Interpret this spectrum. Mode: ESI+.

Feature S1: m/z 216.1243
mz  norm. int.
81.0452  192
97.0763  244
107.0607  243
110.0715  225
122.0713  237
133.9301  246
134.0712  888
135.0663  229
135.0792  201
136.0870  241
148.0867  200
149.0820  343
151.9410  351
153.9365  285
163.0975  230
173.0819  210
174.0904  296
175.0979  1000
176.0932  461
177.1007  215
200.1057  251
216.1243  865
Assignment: Best ion formula, uncertain: C11H14N5+. This scan alone may not settle the call. Elutes at 469 s.
Peaks:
81.0452 C4H5N2+ (loss of C7H9N3)
97.0763 C5H9N2+ (loss of C6H5N3)
107.0607 C6H7N2+ (loss of C5H7N3)
110.0715 C5H8N3+ (loss of C6H6N2)
122.0713 C6H8N3+ (loss of C5H6N2)
134.0712 C7H8N3+ (loss of C4H6N2)
135.0663 C6H7N4+ (loss of C5H7N)
135.0792 C7H9N3+•
136.0870 C7H10N3+ (loss of C4H4N2)
148.0867 C8H10N3+ (loss of C3H4N2)
149.0820 C7H9N4+ (loss of C4H5N)
163.0975 C8H11N4+ (loss of C3H3N)
173.0819 C9H9N4+ (loss of C2H5N)
174.0904 C9H10N4+•
175.0979 C9H11N4+ (loss of C2H3N)
176.0932 C8H10N5+ (loss of C3H4)
200.1057 C11H12N4+•
216.1243 precursor

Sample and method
Species: Homo sapiens
Mass spectrometer: Q Exactive
Study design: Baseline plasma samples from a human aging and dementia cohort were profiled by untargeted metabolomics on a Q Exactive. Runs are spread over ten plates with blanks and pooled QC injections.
Sample metadata: material: blood plasma
Data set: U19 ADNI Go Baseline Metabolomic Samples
Tags: plasma
